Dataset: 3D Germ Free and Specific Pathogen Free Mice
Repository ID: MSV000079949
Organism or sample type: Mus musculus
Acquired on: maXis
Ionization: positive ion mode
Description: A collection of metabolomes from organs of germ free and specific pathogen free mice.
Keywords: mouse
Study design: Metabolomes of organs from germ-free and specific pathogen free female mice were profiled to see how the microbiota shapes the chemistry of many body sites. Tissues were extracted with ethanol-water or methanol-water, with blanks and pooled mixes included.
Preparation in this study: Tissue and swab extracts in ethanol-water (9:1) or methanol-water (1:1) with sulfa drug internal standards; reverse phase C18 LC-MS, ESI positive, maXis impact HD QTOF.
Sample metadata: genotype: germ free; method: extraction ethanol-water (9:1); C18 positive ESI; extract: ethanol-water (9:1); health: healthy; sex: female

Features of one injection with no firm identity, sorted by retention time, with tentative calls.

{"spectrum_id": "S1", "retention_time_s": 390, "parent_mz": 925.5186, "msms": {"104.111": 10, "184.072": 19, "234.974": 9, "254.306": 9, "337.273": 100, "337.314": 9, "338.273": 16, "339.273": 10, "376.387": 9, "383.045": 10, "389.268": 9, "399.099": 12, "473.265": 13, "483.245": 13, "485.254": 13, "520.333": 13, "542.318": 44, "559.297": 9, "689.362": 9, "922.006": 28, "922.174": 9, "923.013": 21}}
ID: Likely CCCCCC=CCC=CCCCCCCCC(=O)OCC(O)COP(=O)(O)OCC(O)COP(=O)(O)OCC(O)COC(=O)CCCCCCCC=CCC=CCCCCC or a close isomer (C45H82O15P2, [M+H]+). Class: Glycerophospholipids.
Structure candidates for C45H82O15P2 [M+H]+, most likely first: 43% CCCCCC=CCC=CCCCCCCCC(=O)OCC(O)COP(=O)(O)OCC(O)COP(=O)(O)OCC(O)COC(=O)CCCCCCCC=CCC=CCCCCC | 4% DLCL 36:4, CCCCCC=CC=CCCCCCCCCC(=O)OCC(O)COP(=O)(O)OCC(O)COP(=O)(O)OCC(O)COC(=O)CCCCCCCCC=CC=CCCCCC | 3% CCC=CCC=CCC=CCCCCCCCC(=O)OCC(O)COP(=O)(O)OCC(O)COP(=O)(O)OCC(O)COC(=O)CCCCCCCCCC=CCCCCCC | 3% CCC=CCC=CCC=CCCCCCCCC(=O)OCC(O)COP(=O)(O)OCC(O)COP(=O)(O)OCC(O)COC(=O)CCCCCCCC=CCCCCCCCC | 47% something else
Peaks: 520.333 C30H49O5P+• | 473.265 C24H42O7P+ | 389.268 C24H37O4+ | 337.273 C21H37O3+ | 184.072 C9H12O4+•

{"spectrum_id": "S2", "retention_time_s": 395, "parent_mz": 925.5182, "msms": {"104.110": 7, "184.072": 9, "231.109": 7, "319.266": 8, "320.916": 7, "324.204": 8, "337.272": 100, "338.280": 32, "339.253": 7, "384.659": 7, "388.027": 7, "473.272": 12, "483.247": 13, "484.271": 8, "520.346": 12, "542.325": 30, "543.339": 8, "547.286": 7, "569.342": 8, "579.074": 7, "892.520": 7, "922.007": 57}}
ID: Tentatively CCCCCC=CCC=CCCCCCCCC(=O)OCC(O)COP(=O)(O)OCC(O)COP(=O)(O)OCC(O)COC(=O)CCCCCCCC=CCC=CCCCCC or a related isomer (C45H82O15P2, [M+H]+). This scan alone may not settle the call.
Structure candidates for C45H82O15P2 [M+H]+, most likely first: 27% CCCCCC=CCC=CCCCCCCCC(=O)OCC(O)COP(=O)(O)OCC(O)COP(=O)(O)OCC(O)COC(=O)CCCCCCCC=CCC=CCCCCC | 73% something else
Peaks: 569.342 C27H54O10P+ | 547.286 C23H48O12P+ | 339.253 C20H35O4+ | 337.272 C21H37O3+

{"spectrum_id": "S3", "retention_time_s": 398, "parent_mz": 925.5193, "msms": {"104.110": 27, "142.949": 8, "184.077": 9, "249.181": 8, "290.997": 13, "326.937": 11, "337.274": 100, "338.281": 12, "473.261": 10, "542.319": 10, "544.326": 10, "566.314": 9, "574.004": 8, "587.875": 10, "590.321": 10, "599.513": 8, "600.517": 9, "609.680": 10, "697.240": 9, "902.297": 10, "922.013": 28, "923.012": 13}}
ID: Tentatively CCCCCC=CCC=CCCCCCCCC(=O)OCC(O)COP(=O)(O)OCC(O)COP(=O)(O)OCC(O)COC(=O)CCCCCCCC=CCC=CCCCCC or a related isomer (C45H82O15P2, [M+H]+).
Structure candidates for C45H82O15P2 [M+H]+, most likely first: 43% CCCCCC=CCC=CCCCCCCCC(=O)OCC(O)COP(=O)(O)OCC(O)COP(=O)(O)OCC(O)COC(=O)CCCCCCCC=CCC=CCCCCC | 57% something else
Peaks: 599.513 C36H72O4P+ | 337.274 C21H37O3+

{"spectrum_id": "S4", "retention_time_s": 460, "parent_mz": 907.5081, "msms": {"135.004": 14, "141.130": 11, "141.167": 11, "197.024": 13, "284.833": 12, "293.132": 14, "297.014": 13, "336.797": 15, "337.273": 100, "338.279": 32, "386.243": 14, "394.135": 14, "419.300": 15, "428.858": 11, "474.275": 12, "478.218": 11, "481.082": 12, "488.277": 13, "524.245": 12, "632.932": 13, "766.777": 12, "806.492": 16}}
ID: Tentatively CCCCCC=CCC=CCCCCCCCC(=O)OCC(O)COP(=O)(O)OCC(O)COP(=O)(O)OCC(O)COC(=O)CCCCCCCC=CCC=CCCCCC or a related isomer (C45H82O15P2, [M+H-H2O]+).
Structure candidates for C45H82O15P2 [M+H-H2O]+, most likely first: 15% CCCCCC=CCC=CCCCCCCCC(=O)OCC(O)COP(=O)(O)OCC(O)COP(=O)(O)OCC(O)COC(=O)CCCCCCCC=CCC=CCCCCC | 85% something else
Peaks: 337.273 C21H37O3+

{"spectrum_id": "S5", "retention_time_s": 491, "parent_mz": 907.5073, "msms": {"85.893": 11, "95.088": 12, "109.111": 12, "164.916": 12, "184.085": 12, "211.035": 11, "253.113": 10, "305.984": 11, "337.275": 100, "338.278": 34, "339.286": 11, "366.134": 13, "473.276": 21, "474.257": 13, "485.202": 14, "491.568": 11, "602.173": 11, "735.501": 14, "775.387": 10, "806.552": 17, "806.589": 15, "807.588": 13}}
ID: Best ion formula, uncertain: C45H81O14P2+.

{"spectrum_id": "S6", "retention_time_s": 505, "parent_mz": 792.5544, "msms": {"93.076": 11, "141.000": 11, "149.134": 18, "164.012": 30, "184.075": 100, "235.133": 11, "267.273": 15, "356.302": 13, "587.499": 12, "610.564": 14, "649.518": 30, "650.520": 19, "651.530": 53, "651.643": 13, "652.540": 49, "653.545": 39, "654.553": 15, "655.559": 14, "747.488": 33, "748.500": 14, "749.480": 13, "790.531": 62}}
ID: Best ion formula, uncertain: C45H79NO8P+.

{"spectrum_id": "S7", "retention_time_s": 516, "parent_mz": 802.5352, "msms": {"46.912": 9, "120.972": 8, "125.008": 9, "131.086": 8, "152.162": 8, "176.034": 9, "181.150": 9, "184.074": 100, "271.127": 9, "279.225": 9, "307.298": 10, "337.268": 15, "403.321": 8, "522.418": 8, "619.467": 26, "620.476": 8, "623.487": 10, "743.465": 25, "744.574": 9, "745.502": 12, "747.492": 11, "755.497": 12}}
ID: Best ion formula, uncertain: C46H77NO8P+.
Peaks: 755.497 C45H72O7P+ (CH5NO lost) | 747.492 C43H72O8P+ (C3H5N lost) | 745.502 C43H72NO7P+• | 743.465 C43H68O8P+ (C3H9N lost) | 522.418 C31H56NO5+ | 403.321 C26H43O3+ | 307.298 C21H39O+ | 184.074 C5H15NO4P+ | 176.034 C9H6NO3+ | 131.086 C10H11+

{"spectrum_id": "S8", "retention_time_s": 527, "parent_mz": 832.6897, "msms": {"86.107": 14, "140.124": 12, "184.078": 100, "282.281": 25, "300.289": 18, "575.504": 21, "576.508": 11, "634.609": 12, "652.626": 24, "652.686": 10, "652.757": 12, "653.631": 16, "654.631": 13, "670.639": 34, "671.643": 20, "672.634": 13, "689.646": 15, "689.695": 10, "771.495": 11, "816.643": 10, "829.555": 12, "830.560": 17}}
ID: Neutral losses: C6H10O5 to 670.639, C6H12O6 to 652.626. No formula scored well. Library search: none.

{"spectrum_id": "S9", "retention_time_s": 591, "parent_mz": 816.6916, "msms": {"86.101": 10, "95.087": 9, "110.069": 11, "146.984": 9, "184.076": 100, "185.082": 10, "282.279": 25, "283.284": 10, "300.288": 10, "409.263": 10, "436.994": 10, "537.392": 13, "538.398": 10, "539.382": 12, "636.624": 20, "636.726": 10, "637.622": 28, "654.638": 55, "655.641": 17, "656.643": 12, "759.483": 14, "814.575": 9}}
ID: Neutral losses: C6H10O5 to 654.638. No formula scored well. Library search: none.

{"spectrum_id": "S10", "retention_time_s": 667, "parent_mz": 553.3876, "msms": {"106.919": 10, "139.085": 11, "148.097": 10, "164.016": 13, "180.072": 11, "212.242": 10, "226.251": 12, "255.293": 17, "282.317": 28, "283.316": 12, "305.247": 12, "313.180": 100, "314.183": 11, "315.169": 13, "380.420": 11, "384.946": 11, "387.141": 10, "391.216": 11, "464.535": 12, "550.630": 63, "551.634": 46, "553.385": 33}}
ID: Best ion formula, uncertain: C33H54NaO5+. This scan alone may not settle the call. Much of the strong signal is not assigned to this ion.

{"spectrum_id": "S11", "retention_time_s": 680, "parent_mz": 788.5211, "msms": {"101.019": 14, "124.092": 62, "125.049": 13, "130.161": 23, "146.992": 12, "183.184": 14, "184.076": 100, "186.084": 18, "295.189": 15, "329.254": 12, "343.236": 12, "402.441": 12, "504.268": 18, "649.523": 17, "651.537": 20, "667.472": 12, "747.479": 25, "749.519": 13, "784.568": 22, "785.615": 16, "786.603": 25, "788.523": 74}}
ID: Best ion formula, uncertain: C45H75NO8P+.

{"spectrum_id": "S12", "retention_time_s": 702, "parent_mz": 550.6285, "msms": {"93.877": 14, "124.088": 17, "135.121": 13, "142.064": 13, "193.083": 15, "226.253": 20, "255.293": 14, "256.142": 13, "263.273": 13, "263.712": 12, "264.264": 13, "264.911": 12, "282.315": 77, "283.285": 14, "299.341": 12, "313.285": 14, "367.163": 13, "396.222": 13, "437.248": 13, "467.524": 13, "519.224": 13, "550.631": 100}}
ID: Best ion formula, uncertain: C38H80N+. Much of the strong signal is not assigned to this ion.

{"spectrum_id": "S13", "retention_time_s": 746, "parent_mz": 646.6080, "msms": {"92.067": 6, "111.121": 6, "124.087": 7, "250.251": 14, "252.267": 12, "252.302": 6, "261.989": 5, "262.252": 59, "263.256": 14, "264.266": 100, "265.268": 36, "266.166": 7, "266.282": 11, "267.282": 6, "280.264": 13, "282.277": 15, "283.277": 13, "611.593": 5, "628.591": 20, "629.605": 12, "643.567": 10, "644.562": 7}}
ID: Best ion formula, uncertain: C42H80NO3+. This scan alone may not settle the call. Much of the strong signal is not assigned to this ion.

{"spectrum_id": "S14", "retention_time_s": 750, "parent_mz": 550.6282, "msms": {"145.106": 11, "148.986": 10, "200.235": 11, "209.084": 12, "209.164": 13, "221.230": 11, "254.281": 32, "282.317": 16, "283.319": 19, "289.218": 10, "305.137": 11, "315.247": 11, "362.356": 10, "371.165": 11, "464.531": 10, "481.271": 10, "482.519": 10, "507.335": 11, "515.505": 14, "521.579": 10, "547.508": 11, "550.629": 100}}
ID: Best ion formula, uncertain: C38H80N+. Much of the strong signal is not assigned to this ion.

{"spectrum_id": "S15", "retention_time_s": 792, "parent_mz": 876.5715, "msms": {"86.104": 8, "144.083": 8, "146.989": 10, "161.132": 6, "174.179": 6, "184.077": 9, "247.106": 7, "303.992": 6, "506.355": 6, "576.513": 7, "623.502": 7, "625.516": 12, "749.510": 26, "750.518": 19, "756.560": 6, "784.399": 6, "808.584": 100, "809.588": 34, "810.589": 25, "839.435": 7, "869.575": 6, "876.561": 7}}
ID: By mass alone: 161.132 C12H17+. No formula scored well. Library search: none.
